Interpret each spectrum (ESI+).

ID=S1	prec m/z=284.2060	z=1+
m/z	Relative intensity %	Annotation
89.059	34	C4H9O2+
107.070	3
133.085	64	C6H13O3+
151.096	8	C6H15O4+
177.111	13
195.122	9	C8H19O5+ (loss of C4H11NO)
239.148	100	C10H23O6+ (loss of C2H7N)
Result: [M+NH4]+ of C12H26O6; best candidate, uncertain: 3,6,9,12,15-Pentaoxaheptadecan-1-ol, CCOCCOCCOCCOCCOCCO. Estimated probability 0.54. Elutes at 117 s.
Ranked candidates for C12H26O6 [M+NH4]+: 3,6,9,12,15-Pentaoxaheptadecan-1-ol, CCOCCOCCOCCOCCOCCO: 54%; other: 46%

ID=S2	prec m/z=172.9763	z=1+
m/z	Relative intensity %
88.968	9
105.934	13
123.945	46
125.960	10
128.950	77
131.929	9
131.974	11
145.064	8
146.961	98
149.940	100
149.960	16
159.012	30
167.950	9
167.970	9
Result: Reads as inorganic or metal-containing ion. Estimated probability 0.80. Elutes at 45 s.

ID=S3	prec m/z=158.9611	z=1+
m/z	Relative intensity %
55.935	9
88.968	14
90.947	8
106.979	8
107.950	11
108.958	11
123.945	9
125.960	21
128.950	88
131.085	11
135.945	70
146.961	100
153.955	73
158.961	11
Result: Reads as inorganic or metal-containing ion. Estimated probability 0.80. Elutes at 106 s.

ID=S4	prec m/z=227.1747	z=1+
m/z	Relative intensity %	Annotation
83.085	1
100.111	63	C6H14N+
117.138	2
144.997	3
191.106	2
199.007	5
209.095	2
209.164	41	C12H21N2O+ (loss of H2O)
227.175	100	precursor
Result: C12H23N2O2+; most likely C12H22N2O2 as [M+H]+. No structure assigned. Estimated probability 0.82. Elutes at 54 s.
Ranked candidates for C12H22N2O2 [M+H]+: 1,8-diazacyclotetradecane-2,7-dione, O=C1CCCCC(=O)NCCCCCCN1: 37%; other: 63%

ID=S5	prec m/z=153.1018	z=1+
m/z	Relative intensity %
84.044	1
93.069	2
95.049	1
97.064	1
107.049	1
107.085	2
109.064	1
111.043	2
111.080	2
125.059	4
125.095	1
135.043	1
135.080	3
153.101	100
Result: Ion formula C8H13N2O+; adduct and structure open. Elutes at 140 s.

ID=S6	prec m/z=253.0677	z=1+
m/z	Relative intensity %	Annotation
87.044	2	C4H7O2+
89.059	7	C4H9O2+
103.038	12	C4H7O3+
107.070	1	C4H11O3+
121.085	4
131.070	4	C6H11O3+
133.085	6	C6H13O3+
193.085	1
193.121	1
207.121	1
217.121	2
235.132	2
235.169	2
253.067	100	precursor
Result: C10H14NaO6+; most likely C10H14O6 as [M+Na]+. No structure assigned. Estimated probability 0.79. Elutes at 131 s.

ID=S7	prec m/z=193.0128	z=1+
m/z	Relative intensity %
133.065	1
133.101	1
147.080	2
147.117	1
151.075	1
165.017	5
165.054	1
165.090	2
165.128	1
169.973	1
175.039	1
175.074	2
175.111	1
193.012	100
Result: Ion formula probably C9H5O5+. A better scan would help confirm this. Elutes at 106 s.

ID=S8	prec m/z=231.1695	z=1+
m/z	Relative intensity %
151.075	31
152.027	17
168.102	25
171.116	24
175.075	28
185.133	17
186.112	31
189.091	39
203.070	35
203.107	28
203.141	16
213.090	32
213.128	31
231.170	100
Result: Ion formula C11H23N2O3+; adduct and structure open. A better scan would help confirm this. Elutes at 141 s.

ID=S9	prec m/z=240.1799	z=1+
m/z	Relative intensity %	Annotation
89.059	27	C4H9O2+
94.916	3
107.069	4
127.966	3
133.085	28
138.849	3
151.096	6	C6H15O4+ (piece *OCCOCCOCCO)
152.017	5
177.112	9	C8H17O4+ (loss of C2H9NO)
188.072	3
195.122	100	C8H19O5+ (loss of C2H7N)
201.041	3
216.915	3
240.176	5
Result: Likely 3,6,9,12-Tetraoxatetradecan-1-ol, CCOCCOCCOCCOCCO (C10H22O5, [M+NH4]+). Likely class: Organooxygen compounds. Estimated probability 0.71. Elutes at 98 s.
Ranked candidates for C10H22O5 [M+NH4]+: 3,6,9,12-Tetraoxatetradecan-1-ol, CCOCCOCCOCCOCCO: 71%; other: 29%

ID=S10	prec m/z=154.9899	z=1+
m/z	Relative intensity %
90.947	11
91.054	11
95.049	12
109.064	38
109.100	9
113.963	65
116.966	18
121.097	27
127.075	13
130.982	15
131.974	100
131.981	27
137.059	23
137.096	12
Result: Reads as inorganic or metal-containing ion. Estimated probability 0.80. Elutes at 62 s.

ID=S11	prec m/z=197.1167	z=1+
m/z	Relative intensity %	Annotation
107.084	6	C8H11+ (loss of C3H6O3)
109.064	8	C7H9O+ (loss of C4H8O2)
125.059	5	C7H9O2+ (loss of C4H8O)
133.100	6	C10H13+ (loss of CH2O2 + H2O)
135.116	16	C10H15+ (loss of CH2O3)
137.059	16	C8H9O2+ (loss of C3H8O)
137.096	10	C9H13O+ (loss of C2H4O2)
151.075	15	C9H11O2+ (loss of C2H6O)
151.112	9	C10H15O+ (loss of CH2O2)
155.106	6	C9H15O2+ (loss of C2H2O)
161.095	12	C11H13O+ (loss of 2 H2O)
179.069	15
179.106	51	C11H15O2+ (loss of H2O)
197.116	100	precursor
Result: [M+H]+ of C11H16O3; probably Loliolide, CC1(C)CC(O)CC2(C)OC(=O)C=C12 or a near isomer. Estimated probability 0.78. Elutes at 105 s.
Ranked candidates for C11H16O3 [M+H]+: Loliolide, CC1(C)CC(O)CC2(C)OC(=O)C=C12: 42%; other: 58%

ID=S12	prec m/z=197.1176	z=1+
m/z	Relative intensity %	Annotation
107.085	6	C8H11+ (loss of C3H6O3)
109.064	7	C7H9O+ (loss of C4H8O2)
133.101	7	C10H13+ (loss of CH2O2 + H2O)
135.116	15	C10H15+ (loss of CH2O3)
137.059	14	C8H9O2+ (loss of C3H8O)
137.096	12	C9H13O+ (loss of C2H4O2)
151.075	12	C9H11O2+ (loss of C2H6O)
151.111	11	C10H15O+ (loss of CH2O2)
155.070	9	C8H11O3+ (loss of C3H6)
155.106	6	C9H15O2+ (loss of C2H2O)
161.095	12	C11H13O+ (loss of 2 H2O)
179.070	11
179.106	52	C11H15O2+ (loss of H2O)
197.116	100	precursor
Result: [M+H]+ of C11H16O3; probably Loliolide, CC1(C)CC(O)CC2(C)OC(=O)C=C12 or a near isomer. Estimated probability 0.81. Elutes at 47 s.
Ranked candidates for C11H16O3 [M+H]+: Loliolide, CC1(C)CC(O)CC2(C)OC(=O)C=C12: 42%; other: 58%

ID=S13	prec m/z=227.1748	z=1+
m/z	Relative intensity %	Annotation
83.085	1
100.112	61	C6H14N+
117.138	1
167.069	2
181.085	2
199.075	1
199.111	2
209.078	3
209.115	2
209.164	43	C12H21N2O+ (loss of H2O)
227.175	100	precursor
Result: C12H23N2O2+; most likely C12H22N2O2 as [M+H]+. No structure assigned. Estimated probability 0.82. Elutes at 114 s.
Ranked candidates for C12H22N2O2 [M+H]+: 1,8-diazacyclotetradecane-2,7-dione, O=C1CCCCC(=O)NCCCCCCN1: 37%; other: 63%

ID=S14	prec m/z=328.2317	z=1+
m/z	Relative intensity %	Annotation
89.059	72	C4H9O2+
107.070	7	C4H11O3+
133.085	100	C6H13O3+
151.096	5	C6H15O4+
177.111	36	C8H17O4+
195.122	10	C8H19O5+
239.148	10	C10H23O6+ (loss of C4H11NO)
283.174	97	C12H27O7+ (loss of C2H7N)
Result: C14H34NO7+; most likely C14H30O7 as [M+NH4]+. No structure assigned. Estimated probability 0.90. Elutes at 153 s.
Ranked candidates for C14H30O7 [M+NH4]+: CCOCCOCCOCCOCCOCCOCCO: 61%; other: 39%

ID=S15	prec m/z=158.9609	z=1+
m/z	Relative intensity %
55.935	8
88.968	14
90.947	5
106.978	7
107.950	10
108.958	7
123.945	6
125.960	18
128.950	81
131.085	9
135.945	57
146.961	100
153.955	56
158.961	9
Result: Reads as inorganic or metal-containing ion. Estimated probability 0.80. Elutes at 78 s.

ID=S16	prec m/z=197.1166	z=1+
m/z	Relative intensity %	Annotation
107.085	7	C8H11+ (loss of C3H6O3)
123.079	6	C8H11O+ (loss of C3H6O2)
133.100	10	C10H13+ (loss of CH2O2 + H2O)
135.116	20	C10H15+ (loss of CH2O3)
137.059	14	C8H9O2+ (loss of C3H8O)
137.095	10	C9H13O+ (loss of C2H4O2)
151.038	7
151.075	16	C9H11O2+ (loss of C2H6O)
151.111	10	C10H15O+ (loss of CH2O2)
155.105	8	C9H15O2+ (loss of C2H2O)
161.095	11	C11H13O+ (loss of 2 H2O)
179.069	15
179.106	54	C11H15O2+ (loss of H2O)
197.116	100	precursor
Result: [M+H]+ of C11H16O3; probably Loliolide, CC1(C)CC(O)CC2(C)OC(=O)C=C12 or a near isomer. Estimated probability 0.79. Elutes at 127 s.
Ranked candidates for C11H16O3 [M+H]+: Loliolide, CC1(C)CC(O)CC2(C)OC(=O)C=C12: 43%; other: 57%

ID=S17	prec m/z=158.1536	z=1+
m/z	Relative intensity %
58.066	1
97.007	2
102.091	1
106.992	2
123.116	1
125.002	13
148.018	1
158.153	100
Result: Ion formula probably C9H20NO+. Elutes at 50 s.

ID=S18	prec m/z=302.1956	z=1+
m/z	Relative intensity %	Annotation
102.091	48	C5H12NO+
123.116	15	C9H15+
128.106	2	C7H14NO+
184.169	2
202.106	1
270.169	3	C14H24NO4+ (loss of CH4O)
302.195	100	precursor
Result: [M+H]+ of C15H27NO5; a weak lead is CC1(C)CC(OC(=O)CCC(=O)O)CC(C)(C)N1CCO or something close to it. Estimated probability 0.52. Elutes at 37 s.
Ranked candidates for C15H27NO5 [M+H]+: CC1(C)CC(OC(=O)CCC(=O)O)CC(C)(C)N1CCO: 38%; CC1(C)CC(O)CC(C)(C)N1CCOC(=O)CCC(=O)O: 5%; CCON1C(C)(C)CC(OC(=O)CCC(=O)O)CC1(C)C: 4%; CC(O)N1C(C)(C)CC(OC(=O)CCC(=O)O)CC1(C)C: 3%; other: 50%

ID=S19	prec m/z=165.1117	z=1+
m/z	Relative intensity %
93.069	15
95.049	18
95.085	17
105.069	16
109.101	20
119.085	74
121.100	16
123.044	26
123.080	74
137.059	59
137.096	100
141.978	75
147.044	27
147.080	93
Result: Ion formula C7H17O4+; adduct and structure open. A better scan would help confirm this. Elutes at 122 s.

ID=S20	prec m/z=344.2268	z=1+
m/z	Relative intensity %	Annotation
52.904	5
87.044	100	C4H7O2+
89.060	6	C4H9O2+
100.051	5
120.105	5
131.070	17	C6H11O3+
155.023	5
157.086	6	C8H13O3+
165.107	6
175.096	49	C8H15O4+
239.919	6
263.149	9	C12H23O6+ (loss of C2H11NO2)
299.902	6
307.971	6
Result: [M+NH4]+ of C14H30O8; best candidate, uncertain: heptaethylene glycol, OCCOCCOCCOCCOCCOCCOCCO. Estimated probability 0.65. Elutes at 138 s.
Ranked candidates for C14H30O8 [M+NH4]+: heptaethylene glycol, OCCOCCOCCOCCOCCOCCOCCO: 65%; other: 35%

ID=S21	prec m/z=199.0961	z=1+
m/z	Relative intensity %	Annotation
105.033	17	C7H5O+ (loss of C3H10O3)
135.079	21	C9H11O+ (loss of CH2O2 + H2O)
139.039	25	C7H7O3+ (loss of C3H8O)
139.075	41	C8H11O2+ (loss of C2H4O2)
153.054	18	C8H9O3+ (loss of C2H6O)
153.091	29	C9H13O2+ (loss of CH2O2)
157.101	17
163.075	18	C10H11O2+ (loss of 2 H2O)
167.070	20	C9H11O3+ (loss of CH4O)
171.080	24
171.116	20
181.086	61	C10H13O3+ (loss of H2O)
193.947	21
199.095	100	precursor
Result: C10H15O4+; most likely C10H14O4 as [M+H]+. No structure assigned. Estimated probability 0.89. Elutes at 92 s.

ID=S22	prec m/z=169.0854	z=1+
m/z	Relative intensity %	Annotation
81.070	4	C6H9+ (loss of C3H4O3)
95.085	4	C7H11+ (loss of C2H2O3)
99.044	3	C5H7O2+ (loss of C4H6O)
109.028	3	C6H5O2+ (loss of C3H8O)
109.064	11	C7H9O+ (loss of C2H4O2)
111.044	5	C6H7O2+ (loss of C3H6O)
123.080	15	C8H11O+ (loss of CH2O2)
127.075	11	C7H11O2+ (loss of C2H2O)
141.054	9	C7H9O3+ (loss of C2H4)
141.091	6	C8H13O2+ (loss of CO)
144.997	6
145.997	17
151.075	19	C9H11O2+ (loss of H2O)
169.086	100	precursor
Result: C9H13O3+; most likely C9H12O3 as [M+H]+. No structure assigned. Estimated probability 0.79. Elutes at 57 s.

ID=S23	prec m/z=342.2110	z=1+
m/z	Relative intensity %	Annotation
87.044	23	C4H7O2+
89.059	53	C4H9O2+
103.038	100	C4H7O3+
131.070	40	C6H11O3+
133.085	67	C6H13O3+
147.065	24	C6H11O4+
163.095	23	C7H15O4+
165.111	12	C7H17O4+
175.095	33	C8H15O4+
177.111	40	C8H17O4+
191.090	11
251.149	20	C11H23O6+ (loss of C3H9NO2)
269.159	25	C11H25O7+ (loss of C3H7NO)
297.153	61	C12H25O8+ (loss of C2H7N)
Result: [M+NH4]+ of C14H28O8; a weak lead is CCOC(=O)COCCOCCOCCOCCOCCO or something close to it. Estimated probability 0.51. Elutes at 161 s.
Ranked candidates for C14H28O8 [M+NH4]+: CCOC(=O)COCCOCCOCCOCCOCCO: 42%; other: 58%

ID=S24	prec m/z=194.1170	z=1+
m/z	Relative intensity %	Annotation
70.030	1
72.080	12	C4H10N+
99.043	1	C5H7O2+ (loss of C6H9N)
112.076	3	C6H10NO+ (loss of C5H6O)
130.021	1
135.044	7	C8H7O2+ (loss of C3H9N)
149.059	20	C9H9O2+ (loss of C2H7N)
152.081	2
170.972	6
176.070	3
176.107	3	C11H14NO+ (loss of H2O)
188.923	1
189.001	1
194.116	100	precursor
Result: C11H16NO2+; most likely C11H15NO2 as [M+H]+. No structure assigned. Estimated probability 0.74. Elutes at 55 s.

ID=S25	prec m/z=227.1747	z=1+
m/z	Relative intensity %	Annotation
83.085	2
100.112	63	C6H14N+
117.138	2
167.069	1
181.060	4
181.085	2
185.095	1
199.111	1
209.078	1
209.116	2
209.164	43	C12H21N2O+ (loss of H2O)
227.175	100	precursor
Result: C12H23N2O2+; most likely C12H22N2O2 as [M+H]+. No structure assigned. Estimated probability 0.82. Elutes at 93 s.
Ranked candidates for C12H22N2O2 [M+H]+: 1,8-diazacyclotetradecane-2,7-dione, O=C1CCCCC(=O)NCCCCCCN1: 37%; other: 63%

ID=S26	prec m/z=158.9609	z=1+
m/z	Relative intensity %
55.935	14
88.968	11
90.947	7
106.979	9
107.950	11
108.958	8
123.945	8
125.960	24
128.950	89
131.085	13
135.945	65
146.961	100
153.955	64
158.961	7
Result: Reads as inorganic or metal-containing ion. Estimated probability 0.80. Elutes at 127 s.

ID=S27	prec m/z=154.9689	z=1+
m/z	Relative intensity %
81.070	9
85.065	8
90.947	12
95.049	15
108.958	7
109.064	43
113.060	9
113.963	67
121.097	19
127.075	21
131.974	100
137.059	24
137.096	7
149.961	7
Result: Reads as inorganic or metal-containing ion. Estimated probability 0.80. Elutes at 103 s.

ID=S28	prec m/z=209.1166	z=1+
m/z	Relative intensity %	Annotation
100.112	15
135.079	10	C9H11O+ (loss of C3H6O2)
139.086	9
149.058	9	C9H9O2+ (loss of C3H8O)
149.095	15	C10H13O+ (loss of C2H4O2)
149.132	7
163.075	11	C10H11O2+ (loss of C2H6O)
163.111	14	C11H15O+ (loss of CH2O2)
167.069	11	C9H11O3+ (loss of C3H6)
181.063	8
191.068	8
191.105	18	C12H15O2+ (loss of H2O)
191.142	8
209.115	100	precursor
Result: Ion formula probably C12H17O3+. Estimated probability 0.81. Elutes at 81 s.

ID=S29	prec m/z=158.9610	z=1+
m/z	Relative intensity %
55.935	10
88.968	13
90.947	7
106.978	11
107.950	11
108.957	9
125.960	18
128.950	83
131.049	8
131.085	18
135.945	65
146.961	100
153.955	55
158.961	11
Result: Reads as inorganic or metal-containing ion. Estimated probability 0.80. Elutes at 53 s.

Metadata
Source given for the study: environmental samples
MS platform: LTQ Orbitrap Elite
Study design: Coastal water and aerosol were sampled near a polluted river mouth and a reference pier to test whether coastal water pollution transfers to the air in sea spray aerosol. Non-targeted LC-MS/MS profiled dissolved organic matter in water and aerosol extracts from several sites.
Sample metadata: method: LC-MS/MS positive mode, LTQ Orbitrap Elite; material: aerosol; setting: coastal air; latitude and longitude as deposited: 32.87 N, 117.25 W
Project: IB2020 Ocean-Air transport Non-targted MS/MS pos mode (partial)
